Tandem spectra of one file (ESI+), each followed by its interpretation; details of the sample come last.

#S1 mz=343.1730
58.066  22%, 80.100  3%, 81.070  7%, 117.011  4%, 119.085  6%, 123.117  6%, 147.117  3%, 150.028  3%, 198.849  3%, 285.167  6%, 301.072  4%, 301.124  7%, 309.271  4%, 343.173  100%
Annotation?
Small ions: 147.117 C11H15+, 123.117 C9H15+, 119.085 C9H11+, 81.070 C6H9+, 58.066 C3H8N+. Elutes at 3.7 min.

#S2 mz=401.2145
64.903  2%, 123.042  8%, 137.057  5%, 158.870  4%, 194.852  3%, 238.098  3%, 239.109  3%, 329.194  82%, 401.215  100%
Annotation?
Tentative formulas, best first: C18H34NaO8+ (61% of fragment height). Elutes at 4.0 min.

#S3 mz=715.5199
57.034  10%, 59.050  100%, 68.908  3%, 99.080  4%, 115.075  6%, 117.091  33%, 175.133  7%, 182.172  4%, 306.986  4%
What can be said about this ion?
[M+H]+ of C36H74O13, probably PPG (12), CC(O)COC(C)COC(C)COC(C)COC(C)COC(C)COC(C)COC(C)COC(C)COC(C)COC(C)COC(C)CO. Likely class: Organooxygen compounds. Elutes at 5.9 min.
Possible structures for C36H74O13 [M+H]+ (probability): PPG (12), CC(O)COC(C)COC(C)COC(C)COC(C)COC(C)COC(C)COC(C)COC(C)COC(C)COC(C)COC(C)CO: 0.88; not listed: 0.12
Peaks: 175.133 C9H19O3+; 117.091 C6H13O2+; 115.075 C6H11O2+; 59.050 C3H7O+; 57.034 C3H5O+

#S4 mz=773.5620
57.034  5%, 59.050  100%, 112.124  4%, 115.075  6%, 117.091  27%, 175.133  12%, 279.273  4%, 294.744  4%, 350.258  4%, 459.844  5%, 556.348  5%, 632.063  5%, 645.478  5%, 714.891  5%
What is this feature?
[M+H]+ of C39H80O14, probably CC(O)COC(C)COC(C)COC(C)COC(C)COC(C)COC(C)COC(C)COC(C)COC(C)COC(C)COC(C)COC(C)CO. Likely class: Organooxygen compounds. Elutes at 6.1 min.
Possible structures for C39H80O14 [M+H]+ (probability): CC(O)COC(C)COC(C)COC(C)COC(C)COC(C)COC(C)COC(C)COC(C)COC(C)COC(C)COC(C)COC(C)CO: 0.75; not listed: 0.25
Peaks: 175.133 C9H19O3+; 117.091 C6H13O2+; 115.075 C6H11O2+; 59.050 C3H7O+; 57.034 C3H5O+

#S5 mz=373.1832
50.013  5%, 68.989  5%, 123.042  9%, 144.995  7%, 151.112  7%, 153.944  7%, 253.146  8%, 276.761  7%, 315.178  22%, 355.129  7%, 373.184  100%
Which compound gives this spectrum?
Tentative composition C16H30NaO8+. Elutes at 3.5 min.
Peaks: 373.184 C16H30NaO8+ precursor; 315.178 C14H28NaO6+ (loss of C2H2O2); 151.112 C10H15O+; 123.042 C5H8NaO2+

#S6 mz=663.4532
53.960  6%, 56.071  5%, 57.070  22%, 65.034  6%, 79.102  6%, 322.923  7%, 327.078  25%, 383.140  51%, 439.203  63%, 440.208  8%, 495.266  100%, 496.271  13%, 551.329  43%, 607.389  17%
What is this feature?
[M+H]+ of C42H63O4P, probably Tris(2,4-di-tert-butylphenyl)phosphate, CC(C)(C)c1ccc(OP(=O)(Oc2ccc(C(C)(C)C)cc2C(C)(C)C)Oc2ccc(C(C)(C)C)cc2C(C)(C)C)c(C(C)(C)C)c1. Likely class: Organic phosphoric acids and derivatives. Elutes at 10.3 min.
Possible structures for C42H63O4P [M+H]+ (probability): Tris(2,4-di-tert-butylphenyl)phosphate, CC(C)(C)c1ccc(OP(=O)(Oc2ccc(C(C)(C)C)cc2C(C)(C)C)Oc2ccc(C(C)(C)C)cc2C(C)(C)C)c(C(C)(C)C)c1: 0.80; not listed: 0.20
Peaks: 551.329 C34H48O4P+ (loss of C8H16); 495.266 C30H40O4P+ (loss of C12H24); 439.203 C26H32O4P+; 383.140 C22H24O4P+; 327.078 C18H16O4P+; 57.070 C4H9+ from *C(C)(C)C

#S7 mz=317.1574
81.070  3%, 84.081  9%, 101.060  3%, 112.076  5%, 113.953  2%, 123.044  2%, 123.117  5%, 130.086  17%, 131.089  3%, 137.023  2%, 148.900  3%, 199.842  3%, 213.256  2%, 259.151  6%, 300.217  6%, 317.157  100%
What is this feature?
Small ions: 130.086 C6H12NO2+, 123.117 C9H15+, 123.044 C7H7O2+, 112.076 C6H10NO+, 101.060 C5H9O2+, 84.081 C5H10N+, 81.070 C6H9+. Often a marker: 84.081 (lysine or pipecolate immonium); isomers are possible. Elutes at 2.8 min.

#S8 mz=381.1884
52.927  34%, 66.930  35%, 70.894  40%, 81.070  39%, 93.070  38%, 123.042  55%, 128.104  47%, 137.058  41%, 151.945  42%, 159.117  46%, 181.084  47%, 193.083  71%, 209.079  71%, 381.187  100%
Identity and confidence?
Tentative composition C18H30NaO7+. Elutes at 5.0 min.
Peaks: 381.187 C18H30NaO7+ precursor; 209.079 C9H14NaO4+ (loss of C9H16O3); 193.083 C9H14NaO3+ (loss of C9H16O4); 181.084 C8H14NaO3+; 159.117 C12H15+; 137.058 C6H10NaO2+; 123.042 C5H8NaO2+; 93.070 C7H9+; 81.070 C6H9+

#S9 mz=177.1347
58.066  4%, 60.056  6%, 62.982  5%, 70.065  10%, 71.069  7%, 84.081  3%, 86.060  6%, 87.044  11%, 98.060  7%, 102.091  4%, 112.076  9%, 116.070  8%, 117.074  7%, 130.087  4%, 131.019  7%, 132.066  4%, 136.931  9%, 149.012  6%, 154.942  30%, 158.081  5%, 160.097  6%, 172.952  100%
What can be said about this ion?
Tentative composition C6H17N4O2+. This ion alone may not settle the call. Much of the strong signal is not assigned to this ion. Elutes at 0.3 min.

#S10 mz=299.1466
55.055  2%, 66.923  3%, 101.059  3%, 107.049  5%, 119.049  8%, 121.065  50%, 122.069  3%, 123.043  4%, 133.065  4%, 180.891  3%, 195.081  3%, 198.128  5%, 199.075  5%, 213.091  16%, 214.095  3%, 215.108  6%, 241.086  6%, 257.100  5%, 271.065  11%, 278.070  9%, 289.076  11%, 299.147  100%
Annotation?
Precursor loses C3H6 to 257.100. Small ions: 133.065 C9H9O+, 121.065 C8H9O+, 107.049 C7H7O+, 101.059 C5H9O2+, 55.055 C4H7+. Elutes at 3.6 min.

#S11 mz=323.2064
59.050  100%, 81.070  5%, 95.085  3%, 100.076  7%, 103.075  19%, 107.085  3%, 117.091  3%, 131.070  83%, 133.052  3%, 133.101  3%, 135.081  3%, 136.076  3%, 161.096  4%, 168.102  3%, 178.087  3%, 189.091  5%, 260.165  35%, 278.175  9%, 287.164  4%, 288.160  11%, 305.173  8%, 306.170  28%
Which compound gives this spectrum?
C15H31O7+; most likely C15H30O7 as [M+H]+. No structure assigned. Likely class: Organooxygen compounds. A better scan would help confirm this. Elutes at 3.4 min.
Possible structures for C15H30O7 [M+H]+ (probability): CC(O)COC(C)COC(C)COC(C)COC(C)C(=O)O (in silico): 0.15; CC(O)COC(C)COC(C)COC(C)COCCC(=O)O: 0.03; not listed: 0.82
Peaks: 161.096 C11H13O+ (loss of C4H18O6); 131.070 C6H11O3+ (loss of C9H20O4); 103.075 C5H11O2+; 81.070 C6H9+; 59.050 C3H7O+

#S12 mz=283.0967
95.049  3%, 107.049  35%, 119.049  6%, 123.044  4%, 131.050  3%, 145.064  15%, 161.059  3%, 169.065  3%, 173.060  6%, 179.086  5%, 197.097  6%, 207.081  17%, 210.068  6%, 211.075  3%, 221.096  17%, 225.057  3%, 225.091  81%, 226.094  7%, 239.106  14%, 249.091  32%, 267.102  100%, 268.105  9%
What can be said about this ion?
Composition C17H15O4+; not identified further. Elutes at 3.0 min.
Peaks: 239.106 C16H15O2+ (loss of CO2); 225.091 C15H13O2+ (loss of C2H2O2); 221.096 C16H13O+ (loss of CH2O3); 207.081 C15H11O+ (loss of C2H4O3); 197.097 C14H13O+ (loss of C3H2O3); 179.086 C14H11+ (loss of C3H4O4); 173.060 C11H9O2+ (loss of C6H6O2); 145.064 C10H9O+ (loss of C7H6O3); 119.049 C8H7O+ (loss of C9H8O3); 107.049 C7H7O+ (loss of C10H8O3)

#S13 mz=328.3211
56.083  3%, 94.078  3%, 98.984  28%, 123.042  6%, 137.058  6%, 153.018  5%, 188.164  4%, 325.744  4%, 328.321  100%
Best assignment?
Tentative composition C20H42NO2+. Elutes at 5.2 min.

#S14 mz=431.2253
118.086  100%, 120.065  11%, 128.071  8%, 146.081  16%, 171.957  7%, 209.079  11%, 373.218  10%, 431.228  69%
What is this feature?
Small ions: 146.081 C6H12NO3+, 128.071 C6H10NO2+, 120.065 C4H10NO3+, 118.086 C5H12NO2+. Elutes at 4.0 min.

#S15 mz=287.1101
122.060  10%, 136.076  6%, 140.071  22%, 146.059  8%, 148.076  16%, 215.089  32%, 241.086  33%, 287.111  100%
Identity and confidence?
Small ions: 140.071 C7H10NO2+, 136.076 C8H10NO+, 122.060 C7H8NO+. Often a marker: 136.076 (tyrosine immonium); isomers are possible. Elutes at 2.6 min.

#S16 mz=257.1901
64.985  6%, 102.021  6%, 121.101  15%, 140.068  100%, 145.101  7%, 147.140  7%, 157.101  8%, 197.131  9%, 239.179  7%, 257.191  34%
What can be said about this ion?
Tentative composition C18H25O+. Much of the strong signal is not assigned to this ion. Elutes at 5.3 min.

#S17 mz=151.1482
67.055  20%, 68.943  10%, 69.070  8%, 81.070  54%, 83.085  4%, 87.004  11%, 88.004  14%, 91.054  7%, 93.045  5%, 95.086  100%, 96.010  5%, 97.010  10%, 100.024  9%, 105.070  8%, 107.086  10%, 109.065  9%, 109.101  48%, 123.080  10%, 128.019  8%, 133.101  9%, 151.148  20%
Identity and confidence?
Composition C11H19+; not identified further. A better scan would help confirm this. Elutes at 7.1 min.
Peaks: 151.148 C11H19+ precursor; 109.101 C8H13+ (loss of C3H6); 107.086 C8H11+ (loss of C3H8); 95.086 C7H11+ (loss of C4H8); 83.085 C6H11+ (loss of C5H8); 81.070 C6H9+ (loss of C5H10); 69.070 C5H9+ (loss of C6H10); 67.055 C5H7+ (loss of C6H12)

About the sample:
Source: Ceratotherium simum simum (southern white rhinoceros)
Instrument: Q Exactive
Study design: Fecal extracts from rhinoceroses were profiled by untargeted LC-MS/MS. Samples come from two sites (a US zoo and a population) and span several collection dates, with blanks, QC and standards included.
Material: feces
Extract: methanol-water (1:1)
Method: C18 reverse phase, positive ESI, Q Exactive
Sex: female
Health: healthy
Latitude and longitude as deposited: 32.88 N, 117.23 W
Setting: zoo
Title: SD Zoo - Rhino fecal samples 2019
